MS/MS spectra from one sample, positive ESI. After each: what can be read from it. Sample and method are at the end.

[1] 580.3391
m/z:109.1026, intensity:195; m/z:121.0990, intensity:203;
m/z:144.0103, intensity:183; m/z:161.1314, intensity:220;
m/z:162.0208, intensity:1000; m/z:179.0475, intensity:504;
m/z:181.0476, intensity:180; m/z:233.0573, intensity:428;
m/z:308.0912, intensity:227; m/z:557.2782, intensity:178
Ion C30H50N3O6S+, likely [M+H]+ of C30H49N3O6S; structure open. Estimated probability 0.76. Elutes at 536 s.
Candidates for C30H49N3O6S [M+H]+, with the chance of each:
CC(C)=CCCC(C)=CCCC(C)=CCCC(C)=CCSCC(NC(=O)CCC(N)C(=O)O)C(=O)NCC(=O)O (0.44)
CC(C)=CCCC(C)=CCCC(C)=CCCC(C)=CCNC(CCC(=O)NC(CS)C(=O)NCC(=O)O)C(=O)O (0.16)
none of these (0.40)
Peaks:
144.0103 = C5H6NO2S+
161.1314 = C12H17+
162.0208 = C5H8NO3S+

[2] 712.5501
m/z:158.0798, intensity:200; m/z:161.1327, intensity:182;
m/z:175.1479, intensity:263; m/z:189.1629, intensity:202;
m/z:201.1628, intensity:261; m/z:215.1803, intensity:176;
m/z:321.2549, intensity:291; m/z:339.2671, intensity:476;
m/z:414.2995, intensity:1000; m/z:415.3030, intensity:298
[M+H]+ of C44H73NO6; a weak lead is CCCCCC=CCC=CCCCCCCCC(=O)OC1CCC2(C)C(CCC3C2CC(O)C2(C)C(C(C)CCC(=O)NCC(=O)O)CCC32)C1 or something close to it. Likely class: Steroids and steroid derivatives. Estimated probability 0.55. Elutes at 815 s.
Candidates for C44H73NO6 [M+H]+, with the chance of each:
CCCCCC=CCC=CCCCCCCCC(=O)OC1CCC2(C)C(CCC3C2CC(O)C2(C)C(C(C)CCC(=O)NCC(=O)O)CCC32)C1 (0.55)
none of these (0.45)
Peaks:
158.0798 = C7H12NO3+
161.1327 = C12H17+
175.1479 = C13H19+
189.1629 = C14H21+
201.1628 = C15H21+
321.2549 = C24H33+
339.2671 = C24H35O+
414.2995 = C26H40NO3+

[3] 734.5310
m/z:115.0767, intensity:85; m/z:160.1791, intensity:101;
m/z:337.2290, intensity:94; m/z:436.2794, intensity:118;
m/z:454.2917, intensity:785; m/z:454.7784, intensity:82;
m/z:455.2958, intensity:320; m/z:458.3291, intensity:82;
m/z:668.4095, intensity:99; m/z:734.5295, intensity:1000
Best ion formula, uncertain: C44H73NNaO6+. Estimated probability 0.66. Elutes at 836 s.
Candidates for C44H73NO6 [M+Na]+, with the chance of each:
CCCCCC=CCC=CCCCCCCCC(=O)OC1CCC2(C)C(CCC3C2CC(O)C2(C)C(C(C)CCC(=O)NCC(=O)O)CCC32)C1 (0.17)
none of these (0.83)
Peaks:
436.2794 = C26H39NNaO3+
734.5295 = precursor

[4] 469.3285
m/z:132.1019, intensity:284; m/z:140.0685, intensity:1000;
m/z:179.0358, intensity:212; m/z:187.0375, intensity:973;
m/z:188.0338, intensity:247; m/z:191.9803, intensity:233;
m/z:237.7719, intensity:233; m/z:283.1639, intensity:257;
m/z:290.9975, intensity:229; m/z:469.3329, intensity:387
Fragments with one fitting formula: 132.1019 C6H14NO2+. Elutes at 737 s.

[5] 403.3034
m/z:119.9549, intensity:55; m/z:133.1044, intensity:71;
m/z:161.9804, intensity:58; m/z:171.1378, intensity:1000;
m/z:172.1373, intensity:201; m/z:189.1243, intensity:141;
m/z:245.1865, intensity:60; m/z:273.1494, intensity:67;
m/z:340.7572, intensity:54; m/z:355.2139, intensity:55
[M+H]+ of C22H42O6; a weak lead is Triethylene glycol bis(2-ethylhexanoate), CCCCC(CC)C(=O)OCCOCCOCCOC(=O)C(CC)CCCC or something close to it. Estimated probability 0.56. Elutes at 717 s.
Candidates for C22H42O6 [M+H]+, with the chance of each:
Triethylene glycol bis(2-ethylhexanoate), CCCCC(CC)C(=O)OCCOCCOCCOC(=O)C(CC)CCCC (0.18)
none of these (0.82)
Peaks:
171.1378 = C10H19O2+

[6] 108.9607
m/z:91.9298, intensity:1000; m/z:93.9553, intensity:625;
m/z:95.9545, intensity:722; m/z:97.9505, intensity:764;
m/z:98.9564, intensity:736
Likely inorganic or metal-containing ion. Estimated probability 0.80. Elutes at 999 s.

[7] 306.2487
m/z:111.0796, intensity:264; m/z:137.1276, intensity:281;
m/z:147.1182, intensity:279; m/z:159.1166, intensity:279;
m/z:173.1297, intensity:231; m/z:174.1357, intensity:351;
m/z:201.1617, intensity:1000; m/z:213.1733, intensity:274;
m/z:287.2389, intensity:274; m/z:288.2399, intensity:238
Unknown. Elutes at 644 s.

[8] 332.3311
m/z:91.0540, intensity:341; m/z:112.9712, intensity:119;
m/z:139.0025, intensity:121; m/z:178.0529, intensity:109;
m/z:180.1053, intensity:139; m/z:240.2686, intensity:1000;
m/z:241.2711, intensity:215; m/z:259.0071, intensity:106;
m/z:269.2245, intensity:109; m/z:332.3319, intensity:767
[M]+ of C23H42N; a weak lead is Benzyl-dimethyl-tetradecylammonium, CCCCCCCCCCCCCC[N+](C)(C)Cc1ccccc1 or something close to it. Likely class: Benzene and substituted derivatives. Estimated probability 0.58. Elutes at 590 s.
Candidates, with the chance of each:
Benzyl-dimethyl-tetradecylammonium, CCCCCCCCCCCCCC[N+](C)(C)Cc1ccccc1 as [M]+ (0.58)
N-benzylhexadecan-1-amine, CCCCCCCCCCCCCCCCNCc1ccccc1 as [M+H]+ (0.06)
Piptamine(antibiotic), CCCCCCCCCCCCCCCN(C)Cc1ccccc1 as [M+H]+ (0.05)
none of these (0.31)
Peaks:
91.0540 = C7H7+
240.2686 = C16H34N+ (loss of C7H8)
332.3319 = precursor

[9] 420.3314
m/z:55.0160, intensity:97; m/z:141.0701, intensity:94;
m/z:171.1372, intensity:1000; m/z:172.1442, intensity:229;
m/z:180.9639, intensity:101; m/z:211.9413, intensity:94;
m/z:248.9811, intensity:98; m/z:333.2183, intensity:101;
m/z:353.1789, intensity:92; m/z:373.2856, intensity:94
Best ion formula, uncertain: C22H46NO6+. Estimated probability 0.56. Elutes at 718 s.
Candidates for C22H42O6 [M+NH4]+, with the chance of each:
Triethylene glycol bis(2-ethylhexanoate), CCCCC(CC)C(=O)OCCOCCOCCOC(=O)C(CC)CCCC (0.14)
none of these (0.86)
Peaks:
141.0701 = C11H9+
171.1372 = C10H19O2+

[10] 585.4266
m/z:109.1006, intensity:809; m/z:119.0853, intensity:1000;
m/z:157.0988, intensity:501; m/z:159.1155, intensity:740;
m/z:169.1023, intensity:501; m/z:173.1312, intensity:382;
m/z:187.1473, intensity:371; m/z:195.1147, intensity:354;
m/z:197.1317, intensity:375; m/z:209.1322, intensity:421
Best ion formula, uncertain: C40H57O3+. Likely class: Prenol lipids. Estimated probability 0.52. Elutes at 763 s.
Candidates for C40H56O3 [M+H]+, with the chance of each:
Antheraxanthin, CC(C=CC=C(C)C=CC1=C(C)CC(O)CC1(C)C)=CC=CC=C(C)C=CC=C(C)C=CC12OC1(C)CC(O)CC2(C)C (0.21)
capsanthin, CC(C=CC=C(C)C=CC(=O)C1(C)CC(O)CC1(C)C)=CC=CC=C(C)C=CC=C(C)C=CC1=C(C)CC(O)CC1(C)C (0.08)
Lutein 5,6-epoxide, CC(C=CC=C(C)C=CC1C(C)=CC(O)CC1(C)C)=CC=CC=C(C)C=CC=C(C)C=CC12OC1(C)CC(O)CC2(C)C (0.04)
none of these (0.67)
Peaks:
109.1006 = C8H13+
119.0853 = C9H11+
159.1155 = C12H15+
173.1312 = C13H17+
187.1473 = C14H19+
195.1147 = C15H15+
197.1317 = C15H17+
209.1322 = C16H17+

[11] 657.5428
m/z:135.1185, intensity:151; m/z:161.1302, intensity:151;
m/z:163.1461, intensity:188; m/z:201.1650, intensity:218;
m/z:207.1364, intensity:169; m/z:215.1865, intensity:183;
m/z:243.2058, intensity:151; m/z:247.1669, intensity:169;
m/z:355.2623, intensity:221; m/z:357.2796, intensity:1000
Best ion formula, uncertain: C42H73O5+. Much of the strong signal is not assigned to this ion. Elutes at 819 s.

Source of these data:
Listed for the study as a whole: Homo sapiens, Rattus norvegicus
Instrument: maXis
Preparation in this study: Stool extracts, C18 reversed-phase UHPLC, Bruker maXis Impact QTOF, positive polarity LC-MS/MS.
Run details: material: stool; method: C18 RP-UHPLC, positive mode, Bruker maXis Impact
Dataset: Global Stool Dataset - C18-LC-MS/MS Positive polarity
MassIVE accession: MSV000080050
